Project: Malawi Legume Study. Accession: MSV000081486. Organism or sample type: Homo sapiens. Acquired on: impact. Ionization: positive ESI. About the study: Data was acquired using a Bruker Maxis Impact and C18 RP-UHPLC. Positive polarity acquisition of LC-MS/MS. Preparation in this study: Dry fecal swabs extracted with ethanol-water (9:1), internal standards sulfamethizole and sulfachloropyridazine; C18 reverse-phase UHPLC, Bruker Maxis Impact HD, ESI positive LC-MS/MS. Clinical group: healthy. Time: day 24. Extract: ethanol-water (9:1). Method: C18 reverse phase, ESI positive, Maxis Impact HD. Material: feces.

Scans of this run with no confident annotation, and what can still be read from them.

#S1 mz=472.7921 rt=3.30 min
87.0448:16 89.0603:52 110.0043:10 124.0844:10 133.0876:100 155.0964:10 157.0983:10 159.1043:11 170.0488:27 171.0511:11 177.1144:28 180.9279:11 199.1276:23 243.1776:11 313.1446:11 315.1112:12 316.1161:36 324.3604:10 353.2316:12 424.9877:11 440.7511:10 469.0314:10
Low-mass fragments fit 89.0603 C4H9O2+, 87.0448 C4H7O2+. Possible markers: 89.0603 (polyethylene glycol unit).

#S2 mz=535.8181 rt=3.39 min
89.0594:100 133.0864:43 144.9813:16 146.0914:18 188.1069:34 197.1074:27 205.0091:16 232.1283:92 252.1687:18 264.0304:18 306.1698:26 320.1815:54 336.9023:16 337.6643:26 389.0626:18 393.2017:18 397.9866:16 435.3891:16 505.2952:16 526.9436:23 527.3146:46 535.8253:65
Low-mass fragments fit 146.0914 C5H12N3O2+, 89.0594 C4H9O2+. Possible markers: 89.0594 (polyethylene glycol unit).

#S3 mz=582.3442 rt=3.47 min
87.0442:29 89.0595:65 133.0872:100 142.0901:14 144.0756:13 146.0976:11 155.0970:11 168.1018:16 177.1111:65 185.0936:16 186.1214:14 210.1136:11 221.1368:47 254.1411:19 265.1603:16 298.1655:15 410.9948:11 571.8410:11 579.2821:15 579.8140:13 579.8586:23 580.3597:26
Low-mass fragments fit 146.0976 C10H12N+, 144.0756 C5H10N3O2+, 89.0595 C4H9O2+, 87.0442 C4H7O2+. Possible markers: 89.0595 (polyethylene glycol unit).

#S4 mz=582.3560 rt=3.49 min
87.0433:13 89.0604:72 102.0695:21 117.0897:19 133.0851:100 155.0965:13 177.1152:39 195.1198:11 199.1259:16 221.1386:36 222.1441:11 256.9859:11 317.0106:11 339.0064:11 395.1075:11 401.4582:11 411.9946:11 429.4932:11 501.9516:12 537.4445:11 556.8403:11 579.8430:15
Low-mass fragments fit 89.0604 C4H9O2+, 87.0433 C4H7O2+. Possible markers: 89.0604 (polyethylene glycol unit).

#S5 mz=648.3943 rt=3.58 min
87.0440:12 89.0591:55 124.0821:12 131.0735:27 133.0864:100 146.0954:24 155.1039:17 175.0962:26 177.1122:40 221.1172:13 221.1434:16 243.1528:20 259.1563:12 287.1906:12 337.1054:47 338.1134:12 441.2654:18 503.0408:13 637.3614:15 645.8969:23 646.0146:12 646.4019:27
Low-mass fragments fit 89.0591 C4H9O2+, 87.0440 C4H7O2+. Possible markers: 89.0591 (polyethylene glycol unit).

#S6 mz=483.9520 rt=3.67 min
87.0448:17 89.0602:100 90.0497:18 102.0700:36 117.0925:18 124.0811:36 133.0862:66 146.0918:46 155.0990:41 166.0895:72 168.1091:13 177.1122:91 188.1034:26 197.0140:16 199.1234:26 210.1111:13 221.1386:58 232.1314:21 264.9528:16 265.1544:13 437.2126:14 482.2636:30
Low-mass fragments fit 146.0918 C5H12N3O2+, 89.0602 C4H9O2+, 87.0448 C4H7O2+. Possible markers: 89.0602 (polyethylene glycol unit).

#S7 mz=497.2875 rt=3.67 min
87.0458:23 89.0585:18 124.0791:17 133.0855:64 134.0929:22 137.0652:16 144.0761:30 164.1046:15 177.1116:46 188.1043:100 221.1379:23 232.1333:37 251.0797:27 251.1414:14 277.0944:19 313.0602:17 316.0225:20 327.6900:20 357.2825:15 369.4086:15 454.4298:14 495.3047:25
Low-mass fragments fit 144.0761 C5H10N3O2+, 89.0585 C4H9O2+. Possible markers: 89.0585 (polyethylene glycol unit).

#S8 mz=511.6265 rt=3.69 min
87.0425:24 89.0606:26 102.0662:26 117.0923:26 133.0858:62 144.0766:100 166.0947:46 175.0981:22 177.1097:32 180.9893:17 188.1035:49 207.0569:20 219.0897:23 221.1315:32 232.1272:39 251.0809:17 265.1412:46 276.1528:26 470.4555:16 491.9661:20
Low-mass fragments fit 117.0923 C6H13O2+, 89.0606 C4H9O2+. Possible markers: 89.0606 (polyethylene glycol unit).

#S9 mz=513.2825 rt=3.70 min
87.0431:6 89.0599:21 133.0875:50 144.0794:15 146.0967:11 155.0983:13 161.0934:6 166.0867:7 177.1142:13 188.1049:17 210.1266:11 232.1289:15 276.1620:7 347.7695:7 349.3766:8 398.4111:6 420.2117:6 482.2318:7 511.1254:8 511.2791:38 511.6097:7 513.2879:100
Low-mass fragments fit 146.0967 C10H12N+, 89.0599 C4H9O2+, 87.0431 C4H7O2+. Possible markers: 89.0599 (polyethylene glycol unit).

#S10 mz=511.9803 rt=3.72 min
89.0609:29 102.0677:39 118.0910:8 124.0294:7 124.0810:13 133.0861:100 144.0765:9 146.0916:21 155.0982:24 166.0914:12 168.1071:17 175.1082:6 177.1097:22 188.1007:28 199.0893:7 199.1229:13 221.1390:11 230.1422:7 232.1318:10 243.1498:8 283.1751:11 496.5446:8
Low-mass fragments fit 146.0916 C5H12N3O2+, 89.0609 C4H9O2+. Possible markers: 89.0609 (polyethylene glycol unit).

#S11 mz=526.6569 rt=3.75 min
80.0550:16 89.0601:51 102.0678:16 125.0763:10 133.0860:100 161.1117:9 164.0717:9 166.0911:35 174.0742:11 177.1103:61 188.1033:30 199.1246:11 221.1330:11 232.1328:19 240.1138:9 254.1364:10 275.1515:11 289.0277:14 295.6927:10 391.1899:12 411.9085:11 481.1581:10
Low-mass fragments fit 89.0601 C4H9O2+. Possible markers: 89.0601 (polyethylene glycol unit).

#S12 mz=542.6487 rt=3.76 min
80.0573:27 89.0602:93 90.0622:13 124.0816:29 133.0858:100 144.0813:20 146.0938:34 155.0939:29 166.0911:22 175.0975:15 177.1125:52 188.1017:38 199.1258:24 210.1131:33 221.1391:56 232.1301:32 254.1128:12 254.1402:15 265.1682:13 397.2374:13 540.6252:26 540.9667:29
Low-mass fragments fit 144.0813 C10H10N+, 89.0602 C4H9O2+. Possible markers: 89.0602 (polyethylene glycol unit).

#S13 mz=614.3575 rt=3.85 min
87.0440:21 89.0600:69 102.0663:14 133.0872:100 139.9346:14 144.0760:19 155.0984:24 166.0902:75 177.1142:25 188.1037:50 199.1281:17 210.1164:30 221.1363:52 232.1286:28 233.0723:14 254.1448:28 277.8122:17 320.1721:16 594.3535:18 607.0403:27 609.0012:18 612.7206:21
Precursor loses HF to 594.3535. Low-mass fragments fit 144.0760 C5H10N3O2+, 89.0600 C4H9O2+, 87.0440 C4H7O2+. Possible markers: 89.0600 (polyethylene glycol unit).

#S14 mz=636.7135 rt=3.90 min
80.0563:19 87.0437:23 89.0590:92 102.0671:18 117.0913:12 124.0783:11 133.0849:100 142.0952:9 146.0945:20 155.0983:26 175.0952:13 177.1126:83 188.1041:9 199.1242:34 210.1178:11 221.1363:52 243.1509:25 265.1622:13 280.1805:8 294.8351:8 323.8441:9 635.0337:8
Low-mass fragments fit 89.0590 C4H9O2+, 87.0437 C4H7O2+. Possible markers: 89.0590 (polyethylene glycol unit).

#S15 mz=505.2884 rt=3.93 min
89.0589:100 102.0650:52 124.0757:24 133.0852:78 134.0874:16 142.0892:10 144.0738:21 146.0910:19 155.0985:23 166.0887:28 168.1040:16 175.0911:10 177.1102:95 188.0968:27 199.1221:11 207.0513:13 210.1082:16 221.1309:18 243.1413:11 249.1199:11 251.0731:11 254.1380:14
Tentative composition C21H45O13+. Much of the strong signal is not assigned to this ion.

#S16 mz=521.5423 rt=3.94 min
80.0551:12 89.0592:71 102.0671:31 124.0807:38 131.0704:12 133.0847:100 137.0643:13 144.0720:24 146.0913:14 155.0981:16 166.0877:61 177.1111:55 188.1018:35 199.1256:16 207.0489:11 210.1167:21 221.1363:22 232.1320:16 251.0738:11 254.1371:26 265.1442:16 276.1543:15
Low-mass fragments fit 146.0913 C5H12N3O2+, 89.0592 C4H9O2+. Possible markers: 89.0592 (polyethylene glycol unit).

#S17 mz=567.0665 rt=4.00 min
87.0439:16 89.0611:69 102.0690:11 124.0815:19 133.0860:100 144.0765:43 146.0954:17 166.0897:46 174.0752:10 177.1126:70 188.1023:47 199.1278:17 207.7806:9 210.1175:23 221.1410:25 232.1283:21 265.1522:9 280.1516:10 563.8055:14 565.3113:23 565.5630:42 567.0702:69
Low-mass fragments fit 87.0439 C4H7O2+.

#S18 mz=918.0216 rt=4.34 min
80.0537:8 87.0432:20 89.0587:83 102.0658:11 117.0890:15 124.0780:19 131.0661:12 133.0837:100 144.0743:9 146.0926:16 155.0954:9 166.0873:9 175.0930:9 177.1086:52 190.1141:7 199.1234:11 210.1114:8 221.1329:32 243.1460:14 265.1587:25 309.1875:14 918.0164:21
Low-mass fragments fit 89.0587 C4H9O2+, 87.0432 C4H7O2+. Possible markers: 89.0587 (polyethylene glycol unit).

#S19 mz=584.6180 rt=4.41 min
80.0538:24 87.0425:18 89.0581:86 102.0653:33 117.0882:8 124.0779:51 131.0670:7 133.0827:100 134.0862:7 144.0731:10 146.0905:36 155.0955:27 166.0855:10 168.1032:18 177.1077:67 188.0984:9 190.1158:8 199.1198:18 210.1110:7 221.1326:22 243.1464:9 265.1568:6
Low-mass fragments fit 168.1032 C9H14NO2+, 102.0653 C3H8N3O+.

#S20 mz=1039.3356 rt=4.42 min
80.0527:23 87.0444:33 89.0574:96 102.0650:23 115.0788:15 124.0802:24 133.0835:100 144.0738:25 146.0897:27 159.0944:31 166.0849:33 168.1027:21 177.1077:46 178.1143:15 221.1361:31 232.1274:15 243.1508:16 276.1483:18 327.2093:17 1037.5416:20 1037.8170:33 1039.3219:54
Low-mass fragments fit 102.0650 C3H8N3O+, 87.0444 C4H7O2+.

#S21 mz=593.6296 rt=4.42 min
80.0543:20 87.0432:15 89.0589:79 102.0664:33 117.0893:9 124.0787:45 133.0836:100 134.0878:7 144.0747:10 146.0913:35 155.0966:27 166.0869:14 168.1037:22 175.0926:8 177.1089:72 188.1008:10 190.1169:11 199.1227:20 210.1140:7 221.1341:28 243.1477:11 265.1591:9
Low-mass fragments fit 146.0913 C5H12N3O2+, 89.0589 C4H9O2+, 87.0432 C4H7O2+. Possible markers: 89.0589 (polyethylene glycol unit).

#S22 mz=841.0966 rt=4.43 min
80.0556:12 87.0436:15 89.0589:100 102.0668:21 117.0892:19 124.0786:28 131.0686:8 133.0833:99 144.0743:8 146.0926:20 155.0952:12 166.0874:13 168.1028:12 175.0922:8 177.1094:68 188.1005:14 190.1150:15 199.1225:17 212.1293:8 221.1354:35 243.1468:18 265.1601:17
Low-mass fragments fit 89.0589 C4H9O2+, 87.0436 C4H7O2+. Possible markers: 89.0589 (polyethylene glycol unit).
